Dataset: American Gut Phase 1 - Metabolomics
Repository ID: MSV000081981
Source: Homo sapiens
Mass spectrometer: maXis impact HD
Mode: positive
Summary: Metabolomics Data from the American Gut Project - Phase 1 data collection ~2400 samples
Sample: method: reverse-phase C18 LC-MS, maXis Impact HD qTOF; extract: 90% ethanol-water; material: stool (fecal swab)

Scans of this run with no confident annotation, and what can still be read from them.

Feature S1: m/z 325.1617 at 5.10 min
325.161 (100, C15H26NaO6+ (precursor)), 123.116 (24, C9H15+), 265.141 (15, C13H22NaO4+ (C2H4O2 lost)), 323.181 (14), 81.069 (5, C6H9+), 119.084 (3, C9H11+), 183.142 (3), 205.117 (3), 124.118 (2), 203.136 (2), 148.118 (2), 99.080 (2, C6H11O+), 241.199 (2), 243.160 (2, C13H23O4+ (C2H3NaO2 lost)), 263.165 (2), 145.090 (2), 266.143 (1), 83.050 (1), 141.126 (1, C9H17O+), 171.135 (1), 163.149 (1), 292.207 (1), 187.144 (1), 159.121 (1), 278.877 (1), 223.073 (1), 207.037 (1), 323.129 (1)
Assignment: Best ion formula, uncertain: C15H26NaO6+. This scan alone may not settle the call. (p = 0.76)

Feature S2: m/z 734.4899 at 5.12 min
734.491 (100, C34H72NO15+ (precursor)), 171.138 (96, C10H19O2+ from *CCOC(=O)CCCCCCC), 172.142 (13), 717.462 (12, C34H69O15+ (NH3 lost)), 133.086 (7), 89.059 (7, C4H9O2+ from *CCOCCO), 718.467 (5), 177.111 (4), 303.218 (2)
Assignment: [M+NH4]+ of C34H68O15, probably CCCCCCCC(=O)OCCOCCOCCOCCOCCOCCOCCOCCOCCOCCOCCOCCOCCO. Likely class: Fatty Acyls. (p = 0.74).
Structure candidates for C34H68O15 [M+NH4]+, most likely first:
  CCCCCCCC(=O)OCCOCCOCCOCCOCCOCCOCCOCCOCCOCCOCCOCCOCCO 0.74
  CCCCC(CC)C(=O)OCCOCCOCCOCCOCCOCCOCCOCCOCCOCCOCCOCCOCCO 0.04
  not listed 0.22

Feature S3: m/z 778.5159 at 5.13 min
171.138 (100, C10H19O2+ from *CCOC(=O)CCCCCCC), 778.516 (54, C36H76NO16+ (precursor)), 133.086 (10), 172.142 (10), 89.059 (5, C4H9O2+ from *CCOCCO), 761.489 (5, C36H73O16+ (NH3 lost)), 177.111 (4), 215.164 (3)
Assignment: [M+NH4]+ of C36H72O16, probably CCCCCCCC(=O)OCCOCCOCCOCCOCCOCCOCCOCCOCCOCCOCCOCCOCCOCCO. Likely class: Fatty Acyls. (p = 0.72).
Structure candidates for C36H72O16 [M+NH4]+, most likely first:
  CCCCCCCC(=O)OCCOCCOCCOCCOCCOCCOCCOCCOCCOCCOCCOCCOCCOCCO 0.72
  CCCCC(CC)C(=O)OCCOCCOCCOCCOCCOCCOCCOCCOCCOCCOCCOCCOCCOCCO 0.04
  not listed 0.24

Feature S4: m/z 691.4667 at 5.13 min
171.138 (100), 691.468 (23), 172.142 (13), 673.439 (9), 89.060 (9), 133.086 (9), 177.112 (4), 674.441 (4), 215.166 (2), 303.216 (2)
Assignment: Best ion formula, uncertain: C32H68NO14+. What was isolated is the M+1 isotope of that ion. (p = 0.69)

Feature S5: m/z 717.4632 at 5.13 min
171.138 (100, C10H19O2+ from *CCOC(=O)CCCCCCC), 717.466 (18, C34H69O15+ (precursor)), 89.059 (11, C4H9O2+ from *CCOCCO), 133.087 (10), 172.140 (8), 177.113 (4), 303.216 (4), 117.091 (3), 215.163 (2), 265.170 (2)
Assignment: [M+H]+ of C34H68O15, probably CCCCCCCC(=O)OCCOCCOCCOCCOCCOCCOCCOCCOCCOCCOCCOCCOCCO. Likely class: Fatty Acyls. (p = 0.74).
Structure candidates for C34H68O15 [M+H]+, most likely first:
  CCCCCCCC(=O)OCCOCCOCCOCCOCCOCCOCCOCCOCCOCCOCCOCCOCCO 0.74
  not listed 0.26

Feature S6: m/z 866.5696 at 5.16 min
171.138 (100, C10H19O2+), 866.573 (58, C40H84NO18+ (precursor)), 133.084 (10), 172.138 (9), 849.553 (7), 303.213 (7), 131.072 (7), 89.062 (5), 178.118 (4), 177.110 (4), 259.197 (4), 383.091 (3), 185.098 (3), 215.169 (3), 703.728 (3), 216.045 (3), 850.561 (3), 88.046 (3), 527.215 (3), 561.348 (3), 716.891 (3), 405.171 (3), 492.710 (3), 661.261 (3), 833.848 (3), 237.167 (3), 299.208 (3), 342.154 (3)
Assignment: [M+NH4]+ of C40H80O18; best candidate, uncertain: CCCCCCCC(=O)OCCOCCOCCOCCOCCOCCOCCOCCOCCOCCOCCOCCOCCOCCOCCOCCO. Likely class: Fatty Acyls. This scan alone may not settle the call. (p = 0.67).
Structure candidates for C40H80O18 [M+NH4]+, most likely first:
  CCCCCCCC(=O)OCCOCCOCCOCCOCCOCCOCCOCCOCCOCCOCCOCCOCCOCCOCCOCCO 0.67
  not listed 0.33

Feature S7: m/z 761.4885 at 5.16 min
171.138 (100, C10H19O2+), 172.142 (14), 89.059 (13, C4H9O2+), 761.483 (12, C36H73O16+ (precursor)), 215.161 (6), 177.114 (5), 133.087 (4), 329.243 (4), 247.162 (4), 353.218 (3), 391.147 (3), 743.499 (3), 173.099 (2), 80.054 (2), 134.090 (2), 205.045 (2), 443.191 (2), 467.278 (2), 215.126 (2), 605.873 (2), 145.110 (2), 239.185 (2), 481.271 (2), 577.414 (2), 113.057 (2), 157.094 (2), 535.315 (2), 575.232 (2)
Assignment: Best ion formula, uncertain: C36H73O16+. This scan alone may not settle the call. (p = 0.81).
Structure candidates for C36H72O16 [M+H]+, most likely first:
  CCCCC(CC)C(=O)OCCOCCOCCOCCOCCOCCOCCOCCOCCOCCOCCOCCOCCOCCO 0.11
  CCCCCCCC(=O)OCCOCCOCCOCCOCCOCCOCCOCCOCCOCCOCCOCCOCCOCCO 0.08
  not listed 0.81

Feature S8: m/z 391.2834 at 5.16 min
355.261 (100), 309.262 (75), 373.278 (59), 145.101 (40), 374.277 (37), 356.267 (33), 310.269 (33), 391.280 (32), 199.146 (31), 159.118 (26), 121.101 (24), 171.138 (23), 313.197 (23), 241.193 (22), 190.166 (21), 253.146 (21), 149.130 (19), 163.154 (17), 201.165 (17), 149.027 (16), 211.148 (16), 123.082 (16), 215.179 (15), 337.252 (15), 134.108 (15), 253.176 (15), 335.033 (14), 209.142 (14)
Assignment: Neutral losses: 2 H2O to 355.261, 3 H2O to 337.252. Fragments with one fitting formula: 171.138 C10H19O2+, 145.101 C11H13+, 121.101 C9H13+.

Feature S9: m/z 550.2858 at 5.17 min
173.132 (100, C13H17+), 473.236 (45, C23H37O10+ (C2H7NO2 lost)), 233.154 (42, C15H21O2+), 131.086 (36, C10H11+), 174.135 (23), 145.104 (19), 231.172 (15), 117.073 (14), 471.256 (13, C24H39O9+ (CH5NO3 lost)), 351.217 (11, C20H31O5+), 550.293 (11), 493.249 (11, C22H39NO11+•), 79.053 (10), 234.153 (9), 213.166 (8), 474.246 (8), 433.216 (8), 495.224 (7), 107.085 (6, C8H11+), 119.091 (5), 132.836 (5), 143.089 (5), 115.055 (5), 289.181 (5, C18H25O3+), 93.069 (5, C7H9+), 177.112 (5), 232.173 (5), 132.092 (5)
Assignment: Best ion formula, uncertain: C25H44NO12+. This scan alone may not settle the call. (p = 0.81)

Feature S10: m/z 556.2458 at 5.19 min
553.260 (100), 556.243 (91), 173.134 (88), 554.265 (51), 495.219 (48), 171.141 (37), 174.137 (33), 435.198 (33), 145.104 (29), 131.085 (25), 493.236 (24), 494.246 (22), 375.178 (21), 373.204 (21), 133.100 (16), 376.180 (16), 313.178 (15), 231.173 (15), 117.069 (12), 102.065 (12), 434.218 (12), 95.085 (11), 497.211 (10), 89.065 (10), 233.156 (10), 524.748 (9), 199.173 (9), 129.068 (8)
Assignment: Best ion formula, uncertain: C25H40NaO12+. What was isolated is the M+1 isotope of that ion.

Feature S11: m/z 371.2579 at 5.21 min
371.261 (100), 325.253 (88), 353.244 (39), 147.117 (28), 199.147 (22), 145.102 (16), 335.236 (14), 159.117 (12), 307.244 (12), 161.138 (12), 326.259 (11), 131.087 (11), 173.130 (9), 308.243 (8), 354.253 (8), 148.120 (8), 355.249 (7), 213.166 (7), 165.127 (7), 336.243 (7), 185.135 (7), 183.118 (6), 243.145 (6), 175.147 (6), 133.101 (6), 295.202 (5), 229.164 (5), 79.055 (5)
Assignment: Neutral losses: 2 H2O to 335.236, CH2O2 to 325.253. Fragments with one fitting formula: 159.117 C12H15+, 147.117 C11H15+, 79.055 C6H7+.

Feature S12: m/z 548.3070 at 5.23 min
173.132 (100, C13H17+), 471.259 (69, C24H39O9+ (C2H7NO2 lost)), 473.235 (61, C23H37O10+ (C3H9NO lost)), 231.175 (60, C16H23O+), 411.231 (44), 233.154 (38, C15H21O2+), 131.086 (33, C10H11+), 213.163 (25, C16H21+), 351.216 (25, C20H31O5+), 548.309 (21, C26H46NO11+ (precursor)), 145.100 (17), 291.189 (17), 157.100 (17), 117.067 (16), 472.262 (16), 129.070 (14, C10H9+), 174.139 (14, C13H18+•), 545.334 (14), 147.117 (14, C11H15+), 119.084 (12), 209.112 (12), 311.189 (11), 171.123 (11), 546.298 (11), 294.181 (10, C17H26O4+•), 176.899 (10), 298.175 (10), 134.104 (10)
Assignment: Best ion formula, uncertain: C26H46NO11+. This scan alone may not settle the call. (p = 0.69)

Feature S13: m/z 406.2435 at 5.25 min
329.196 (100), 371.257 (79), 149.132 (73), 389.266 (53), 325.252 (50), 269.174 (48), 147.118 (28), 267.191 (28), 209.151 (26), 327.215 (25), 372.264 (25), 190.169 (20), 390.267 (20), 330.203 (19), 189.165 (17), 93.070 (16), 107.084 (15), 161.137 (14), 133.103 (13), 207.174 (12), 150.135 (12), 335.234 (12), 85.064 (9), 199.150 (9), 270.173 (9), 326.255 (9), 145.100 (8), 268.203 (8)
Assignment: Ion C19H36NO8+, likely [M+NH4]+ of C19H32O8; structure open.

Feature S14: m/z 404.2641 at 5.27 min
149.133 (100, C11H17+), 267.192 (70), 371.264 (69), 207.173 (58, C14H23O+), 327.218 (56, C18H31O5+ (C2H7NO2 lost)), 329.194 (45, C17H29O6+ (C3H9NO lost)), 133.101 (44), 121.100 (41, C9H13+), 147.115 (31), 325.250 (28), 189.165 (28), 269.174 (27, C15H25O4+), 107.084 (23), 353.250 (22), 93.071 (21), 109.102 (20, C8H13+), 389.266 (19), 125.096 (17, C8H13O+), 268.196 (17), 81.069 (15, C6H9+), 119.084 (15), 209.156 (15), 328.225 (12), 190.168 (11), 123.119 (11), 371.221 (10), 129.898 (9), 105.067 (9)
Assignment: Ion C20H38NO7+, likely [M+NH4]+ of C20H34O7; structure open. This scan alone may not settle the call. (p = 0.81)

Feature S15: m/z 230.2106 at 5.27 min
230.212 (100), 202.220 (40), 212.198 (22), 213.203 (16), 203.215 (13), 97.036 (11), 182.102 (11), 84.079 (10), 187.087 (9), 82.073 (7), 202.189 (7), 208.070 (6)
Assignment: Composition C13H28NO2+; not identified further. This scan alone may not settle the call.

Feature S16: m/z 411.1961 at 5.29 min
411.200 (100, C19H32NaO8+ (precursor)), 409.220 (52), 119.086 (25, C9H11+), 351.176 (20, C17H28NaO6+ (C2H4O2 lost)), 349.199 (14, C18H30NaO5+ (CH2O3 lost)), 291.157 (11), 149.129 (11), 93.072 (9), 79.054 (6, C6H7+), 231.167 (5), 405.160 (5), 409.180 (4), 121.101 (4, C9H13+), 289.176 (4, C16H26NaO3+), 133.070 (3), 96.089 (3), 199.139 (3), 89.059 (3, C4H9O2+), 131.078 (3), 83.085 (3, C6H11+), 95.084 (3), 150.137 (3), 192.144 (3), 253.081 (3), 151.076 (3, C9H11O2+), 97.064 (3, C6H9O+), 109.098 (3), 150.095 (2)
Assignment: Ion C19H32NaO8+, likely [M+Na]+ of C19H32O8; structure open. (p = 0.88)

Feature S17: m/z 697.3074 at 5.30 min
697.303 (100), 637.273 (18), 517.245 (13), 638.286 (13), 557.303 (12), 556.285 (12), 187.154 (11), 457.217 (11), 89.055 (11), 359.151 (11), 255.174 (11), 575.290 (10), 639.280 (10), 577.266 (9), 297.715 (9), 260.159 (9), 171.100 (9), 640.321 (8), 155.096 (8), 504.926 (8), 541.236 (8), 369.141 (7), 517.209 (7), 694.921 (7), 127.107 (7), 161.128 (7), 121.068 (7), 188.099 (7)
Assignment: Best ion formula, uncertain: C32H50NaO15+. This scan alone may not settle the call.

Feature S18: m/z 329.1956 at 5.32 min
149.132 (100, C11H17+), 107.087 (17), 150.135 (16), 121.103 (16), 93.072 (10), 95.084 (5), 81.069 (4, C6H9+), 79.053 (4), 189.162 (3), 269.171 (3), 83.089 (3), 207.173 (3), 327.186 (3), 136.130 (3), 167.017 (2), 94.072 (2), 105.068 (2), 166.135 (2), 97.062 (2), 324.983 (2), 82.075 (2), 167.135 (2), 99.081 (2), 131.091 (2), 191.134 (2), 289.154 (2)
Assignment: Ion C17H29O6+, likely [M+H]+ of C17H28O6; structure open. This scan alone may not settle the call. (p = 0.78)

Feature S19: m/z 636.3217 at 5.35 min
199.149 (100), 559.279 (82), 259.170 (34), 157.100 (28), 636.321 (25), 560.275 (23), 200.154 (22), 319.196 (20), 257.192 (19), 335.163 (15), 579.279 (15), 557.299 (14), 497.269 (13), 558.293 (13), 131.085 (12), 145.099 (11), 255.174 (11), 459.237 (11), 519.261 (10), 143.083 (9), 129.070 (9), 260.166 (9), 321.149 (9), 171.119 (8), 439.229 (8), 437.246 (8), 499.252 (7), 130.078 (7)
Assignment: Fragments with one fitting formula: 157.100 C12H13+, 131.085 C10H11+, 129.070 C10H9+.
